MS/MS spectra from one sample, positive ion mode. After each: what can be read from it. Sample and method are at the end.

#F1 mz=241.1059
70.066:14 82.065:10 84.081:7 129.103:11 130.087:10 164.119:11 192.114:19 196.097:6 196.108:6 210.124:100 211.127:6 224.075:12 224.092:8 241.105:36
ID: By mass alone: 164.119 C9H14N3+, 129.103 C6H13N2O+, 70.066 C4H8N+. Formula: undetermined. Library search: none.

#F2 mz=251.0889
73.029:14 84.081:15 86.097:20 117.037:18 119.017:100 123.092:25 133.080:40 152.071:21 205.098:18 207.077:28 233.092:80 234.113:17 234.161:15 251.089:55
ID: By mass alone: 86.097 C5H12N+, 84.081 C5H10N+, 73.029 C3H5O2+. Often a marker: 86.097 (leucine or isoleucine immonium); isomers are possible. Formula: undetermined. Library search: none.

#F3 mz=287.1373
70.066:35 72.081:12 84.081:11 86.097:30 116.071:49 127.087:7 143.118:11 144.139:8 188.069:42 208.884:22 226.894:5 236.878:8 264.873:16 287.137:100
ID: Ion C14H20N2NaO3+, likely [M+Na]+ of C14H20N2O3; structure open. Class: Carboxylic acids and derivatives.

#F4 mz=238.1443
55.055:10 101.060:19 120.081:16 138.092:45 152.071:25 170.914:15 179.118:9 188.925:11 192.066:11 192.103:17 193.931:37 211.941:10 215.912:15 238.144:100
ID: Mass differences fit C2H6O to 192.103. Best ion formula, uncertain: C13H20NO3+. This spectrum alone may not be enough to confirm it.

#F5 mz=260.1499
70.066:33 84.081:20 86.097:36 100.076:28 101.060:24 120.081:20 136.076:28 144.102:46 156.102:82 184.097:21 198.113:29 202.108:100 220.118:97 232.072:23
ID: Ion C12H22NO5+, likely [M+H]+ of C12H21NO5; structure open.

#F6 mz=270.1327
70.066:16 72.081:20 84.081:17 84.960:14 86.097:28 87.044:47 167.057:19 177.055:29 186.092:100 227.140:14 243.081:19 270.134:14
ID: By mass alone: 87.044 C4H7O2+, 86.097 C5H12N+, 72.081 C4H10N+. Often a marker: 86.097 (leucine or isoleucine immonium); isomers are possible. Formula: undetermined. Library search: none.

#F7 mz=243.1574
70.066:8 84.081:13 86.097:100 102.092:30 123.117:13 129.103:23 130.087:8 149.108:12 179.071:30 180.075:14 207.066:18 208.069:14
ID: By mass alone: 149.108 C9H13N2+, 86.097 C5H12N+, 84.081 C5H10N+. Often a marker: 86.097 (leucine or isoleucine immonium); isomers are possible. Formula: undetermined. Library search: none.

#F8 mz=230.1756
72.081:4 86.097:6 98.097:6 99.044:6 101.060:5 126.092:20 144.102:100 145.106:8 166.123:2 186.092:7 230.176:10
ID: Ion C12H24NO3+, likely [M+H]+ of C12H23NO3; structure open.

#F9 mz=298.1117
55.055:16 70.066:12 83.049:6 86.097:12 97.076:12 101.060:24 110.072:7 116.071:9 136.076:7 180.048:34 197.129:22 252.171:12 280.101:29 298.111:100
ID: Mass differences fit H2O to 280.101. Best ion formula, uncertain: C14H20NO4S+.

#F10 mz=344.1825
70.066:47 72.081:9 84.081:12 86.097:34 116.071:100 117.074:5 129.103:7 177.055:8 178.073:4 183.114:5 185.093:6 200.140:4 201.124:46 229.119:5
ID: Tentatively Asp-Ile-Pro, CCC(C)C(NC(=O)C(N)CC(=O)O)C(=O)N1CCCC1C(=O)O or a related isomer (C15H25N3O6, [M+H]+). Class: Carboxylic acids and derivatives.
Ranked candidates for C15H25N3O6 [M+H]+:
- Asp-Ile-Pro, CCC(C)C(NC(=O)C(N)CC(=O)O)C(=O)N1CCCC1C(=O)O, p=57%
- Asp-Leu-Pro, CC(C)CC(NC(=O)C(N)CC(=O)O)C(=O)N1CCCC1C(=O)O, p=5%
- something else, p=38%

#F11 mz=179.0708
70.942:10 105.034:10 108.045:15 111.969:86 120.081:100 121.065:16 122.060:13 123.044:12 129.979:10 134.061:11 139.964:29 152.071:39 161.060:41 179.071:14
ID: Mass differences fit H2O to 161.060. By mass alone: 122.060 C7H8NO+, 121.065 C8H9O+, 108.045 C6H6NO+. Formula: undetermined. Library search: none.

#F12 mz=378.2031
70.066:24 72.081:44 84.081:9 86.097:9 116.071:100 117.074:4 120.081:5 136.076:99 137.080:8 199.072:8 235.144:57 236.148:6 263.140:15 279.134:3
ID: Tentatively Tyr-Val-Pro, CC(C)C(NC(=O)C(N)Cc1ccc(O)cc1)C(=O)N1CCCC1C(=O)O or a related isomer (C19H27N3O5, [M+H]+). Class: Carboxylic acids and derivatives.
Ranked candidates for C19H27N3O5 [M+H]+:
- Val-Tyr-Pro, CC(C)C(N)C(=O)NC(Cc1ccc(O)cc1)C(=O)N1CCCC1C(=O)O, p=27%
- Tyr-Val-Pro, CC(C)C(NC(=O)C(N)Cc1ccc(O)cc1)C(=O)N1CCCC1C(=O)O, p=20%
- something else, p=53%

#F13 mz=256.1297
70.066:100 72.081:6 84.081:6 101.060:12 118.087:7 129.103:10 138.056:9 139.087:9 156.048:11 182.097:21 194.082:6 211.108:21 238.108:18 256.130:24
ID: Mass differences fit CH3NO to 211.108. Best ion formula, uncertain: C11H18N3O4+.

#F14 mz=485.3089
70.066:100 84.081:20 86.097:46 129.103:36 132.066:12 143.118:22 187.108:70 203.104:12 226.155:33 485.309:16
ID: By mass alone: 129.103 C6H13N2O+, 86.097 C5H12N+, 70.066 C4H8N+. Often a marker: 86.097 (leucine or isoleucine immonium), 70.066 (proline immonium); isomers are possible. Tentative formulas, best first: C22H41N6O6+ (score 0.38, explains 100%). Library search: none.

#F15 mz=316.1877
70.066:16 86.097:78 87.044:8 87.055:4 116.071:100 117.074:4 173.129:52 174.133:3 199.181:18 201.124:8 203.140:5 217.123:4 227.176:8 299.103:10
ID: Tentatively Ser-Leu-Pro, CC(C)CC(NC(=O)C(N)CO)C(=O)N1CCCC1C(=O)O or a related isomer (C14H25N3O5, [M+H]+). Class: Carboxylic acids and derivatives.
Ranked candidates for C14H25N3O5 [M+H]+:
- Ser-Ile-Pro, CCC(C)C(NC(=O)C(N)CO)C(=O)N1CCCC1C(=O)O, p=17%
- Ser-Leu-Pro, CC(C)CC(NC(=O)C(N)CO)C(=O)N1CCCC1C(=O)O, p=5%
- Ile-Ser-Pro, CCC(C)C(N)C(=O)NC(CO)C(=O)N1CCCC1C(=O)O, p=5%
- something else, p=73%

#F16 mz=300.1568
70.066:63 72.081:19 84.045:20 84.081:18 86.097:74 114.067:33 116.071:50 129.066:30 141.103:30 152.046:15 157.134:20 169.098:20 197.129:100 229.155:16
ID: Ion C13H22N3O5+, likely [M+H]+ of C13H21N3O5; structure open.

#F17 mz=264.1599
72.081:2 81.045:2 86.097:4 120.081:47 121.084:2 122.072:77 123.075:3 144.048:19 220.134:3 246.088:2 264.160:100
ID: Best ion formula, uncertain: C15H22NO3+. This spectrum alone may not be enough to confirm it.

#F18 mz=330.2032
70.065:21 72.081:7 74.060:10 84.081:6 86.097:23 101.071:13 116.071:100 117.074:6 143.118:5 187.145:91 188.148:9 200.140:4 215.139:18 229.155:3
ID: Ion C15H28N3O5+, likely [M+H]+ of C15H27N3O5; structure open. Class: Carboxylic acids and derivatives.
Ranked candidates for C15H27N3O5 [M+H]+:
- Thr-Ile-Pro, CCC(C)C(NC(=O)C(N)C(C)O)C(=O)N1CCCC1C(=O)O, p=17%
- Thr-Leu-Pro, CC(C)CC(NC(=O)C(N)C(C)O)C(=O)N1CCCC1C(=O)O, p=9%
- something else, p=74%

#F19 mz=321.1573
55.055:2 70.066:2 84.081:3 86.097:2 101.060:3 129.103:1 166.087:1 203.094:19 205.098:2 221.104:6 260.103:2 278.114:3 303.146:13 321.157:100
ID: Mass differences fit H2O to 303.146. By mass alone: 101.060 C5H9O2+, 84.081 C5H10N+, 55.055 C4H7+. Often a marker: 84.081 (lysine or pipecolate immonium); isomers are possible. Tentative formulas, best first: C15H21N4O4+ (score 0.50, explains 90%). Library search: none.

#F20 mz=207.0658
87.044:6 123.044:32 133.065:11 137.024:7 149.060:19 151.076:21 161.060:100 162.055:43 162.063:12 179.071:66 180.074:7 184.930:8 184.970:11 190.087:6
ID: Mass differences fit CO to 179.071, CH2O2 to 161.060, C2H2O3 to 133.065. Best ion formula, uncertain: C11H11O4+. This ion alone may not settle the call.

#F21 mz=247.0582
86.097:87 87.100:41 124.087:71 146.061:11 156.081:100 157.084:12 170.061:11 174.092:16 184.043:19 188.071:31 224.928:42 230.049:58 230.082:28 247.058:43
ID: By mass alone: 124.087 C6H10N3+, 86.097 C5H12N+. Often a marker: 86.097 (leucine or isoleucine immonium); isomers are possible. Formula: undetermined. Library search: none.

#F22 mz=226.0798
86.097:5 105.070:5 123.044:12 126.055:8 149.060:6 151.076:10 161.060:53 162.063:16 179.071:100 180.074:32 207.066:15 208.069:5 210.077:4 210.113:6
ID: Ion C11H13O5+, likely [M+H]+ of C11H12O5; structure open. What was isolated is the M+1 isotope of that ion.

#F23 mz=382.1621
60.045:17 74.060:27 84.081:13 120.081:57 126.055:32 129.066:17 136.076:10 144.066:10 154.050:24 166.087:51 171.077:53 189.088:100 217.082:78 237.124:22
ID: Tentatively Asp-Thr-Phe, CC(O)C(NC(=O)C(N)CC(=O)O)C(=O)NC(Cc1ccccc1)C(=O)O or a related isomer (C17H23N3O7, [M+H]+).
Ranked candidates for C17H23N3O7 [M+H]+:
- Thr-Asp-Phe, CC(O)C(N)C(=O)NC(CC(=O)O)C(=O)NC(Cc1ccccc1)C(=O)O, p=11%
- Asp-Thr-Phe, CC(O)C(NC(=O)C(N)CC(=O)O)C(=O)NC(Cc1ccccc1)C(=O)O, p=7%
- Glu-Ser-Phe, NC(CCC(=O)O)C(=O)NC(CO)C(=O)NC(Cc1ccccc1)C(=O)O, p=3%
- something else, p=79%

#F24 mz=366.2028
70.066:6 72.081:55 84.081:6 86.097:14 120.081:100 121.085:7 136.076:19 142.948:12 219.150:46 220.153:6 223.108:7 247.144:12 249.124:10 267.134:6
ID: Ion C18H28N3O5+, likely [M+H]+ of C18H27N3O5; structure open. Class: Polypeptides.
Ranked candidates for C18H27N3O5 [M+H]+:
- Val-Phe-Thr, CC(C)C(N)C(=O)NC(Cc1ccccc1)C(=O)NC(C(=O)O)C(C)O, p=30%
- Phe-Val-Thr, CC(C)C(NC(=O)C(N)Cc1ccccc1)C(=O)NC(C(=O)O)C(C)O, p=3%
- something else, p=67%

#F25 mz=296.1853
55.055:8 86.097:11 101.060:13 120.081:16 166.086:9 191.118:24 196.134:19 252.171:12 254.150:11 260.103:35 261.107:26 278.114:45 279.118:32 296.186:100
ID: By mass alone: 120.081 C8H10N+, 101.060 C5H9O2+, 86.097 C5H12N+. Often a marker: 120.081 (phenylalanine immonium), 86.097 (leucine or isoleucine immonium); isomers are possible. Formula: undetermined. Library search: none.

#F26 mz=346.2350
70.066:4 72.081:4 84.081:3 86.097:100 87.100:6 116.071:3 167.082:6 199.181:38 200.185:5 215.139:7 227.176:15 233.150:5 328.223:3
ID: Tentatively Leu-Leu-Thr, CC(C)CC(N)C(=O)NC(CC(C)C)C(=O)NC(C(=O)O)C(C)O or a related isomer (C16H31N3O5, [M+H]+).

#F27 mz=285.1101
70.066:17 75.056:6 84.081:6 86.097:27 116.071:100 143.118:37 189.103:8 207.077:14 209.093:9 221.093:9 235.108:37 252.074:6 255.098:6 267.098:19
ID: Best ion formula, uncertain: C12H17N2O6+.

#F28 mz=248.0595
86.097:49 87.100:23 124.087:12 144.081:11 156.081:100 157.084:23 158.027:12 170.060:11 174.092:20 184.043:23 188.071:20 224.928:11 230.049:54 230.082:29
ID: Probably not a sample metabolite as such: calcium adduct ion, CaC11H14NO3+.

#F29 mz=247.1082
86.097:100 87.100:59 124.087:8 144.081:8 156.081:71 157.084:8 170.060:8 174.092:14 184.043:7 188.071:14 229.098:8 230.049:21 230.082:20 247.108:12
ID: Mass differences fit NH3 to 230.082. Ion C13H15N2O3+, likely [M+H]+ of C13H14N2O3; structure open.
